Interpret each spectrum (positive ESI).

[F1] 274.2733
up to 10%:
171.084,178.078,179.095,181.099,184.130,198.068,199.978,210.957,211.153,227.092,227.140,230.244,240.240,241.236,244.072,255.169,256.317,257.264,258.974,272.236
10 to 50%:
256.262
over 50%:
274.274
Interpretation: Tentative composition C16H36NO2+. Eluted at 5.3 min.

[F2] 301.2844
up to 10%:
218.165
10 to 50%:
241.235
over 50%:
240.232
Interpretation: Tentatively lauramidopropyl dimethylamine oxide, CCCCCCCCCCCC(=O)NCCC[N+](C)(C)[O-] or a related isomer (C17H36N2O2, [M+H]+). Class: Fatty Acyls. Eluted at 5.3 min.
Assigned peaks: 240.232 = C15H30NO+ (C2H7NO lost)
Structure candidates for C17H36N2O2 [M+H]+, most likely first: lauramidopropyl dimethylamine oxide, CCCCCCCCCCCC(=O)NCCC[N+](C)(C)[O-], p=0.49; none of these, p=0.51

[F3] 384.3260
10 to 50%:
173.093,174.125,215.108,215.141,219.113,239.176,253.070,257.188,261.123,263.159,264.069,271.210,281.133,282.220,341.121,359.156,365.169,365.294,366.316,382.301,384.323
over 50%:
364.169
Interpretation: Tentative composition C26H42NO+. A better scan would help confirm this. Much of the strong signal is not assigned to this ion. Eluted at 5.6 min.

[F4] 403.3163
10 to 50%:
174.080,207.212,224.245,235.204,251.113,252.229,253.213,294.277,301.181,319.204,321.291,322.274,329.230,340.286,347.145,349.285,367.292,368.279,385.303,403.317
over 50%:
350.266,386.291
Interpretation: Tentative composition C21H43N2O5+. Eluted at 5.7 min.

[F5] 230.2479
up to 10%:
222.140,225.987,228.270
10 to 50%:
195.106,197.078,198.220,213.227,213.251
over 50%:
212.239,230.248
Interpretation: Tentative composition C14H32NO+. Eluted at 5.7 min.

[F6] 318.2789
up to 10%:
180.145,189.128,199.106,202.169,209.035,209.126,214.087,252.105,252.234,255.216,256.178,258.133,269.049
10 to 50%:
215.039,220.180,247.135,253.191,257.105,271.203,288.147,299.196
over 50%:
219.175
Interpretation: The ion is C21H36NO+. Eluted at 5.7 min.

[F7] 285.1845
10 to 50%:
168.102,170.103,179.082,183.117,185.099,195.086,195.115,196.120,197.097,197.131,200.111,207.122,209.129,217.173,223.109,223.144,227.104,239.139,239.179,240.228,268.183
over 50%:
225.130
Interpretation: Tentative composition C19H25O2+. Much of the strong signal is not assigned to this ion. Eluted at 5.8 min.

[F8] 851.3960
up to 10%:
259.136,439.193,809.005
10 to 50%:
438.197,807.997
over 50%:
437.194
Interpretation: Tentative composition C48H60NaO12+. Eluted at 5.8 min.
Assigned peaks: 439.193 = C20H32NaO9+

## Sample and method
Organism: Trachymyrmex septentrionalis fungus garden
Acquired on: maXis
Material: fungus garden
Extract: dichloromethane/methanol
Method: C18 reversed phase, ESI, maXis Q-TOF
Dataset: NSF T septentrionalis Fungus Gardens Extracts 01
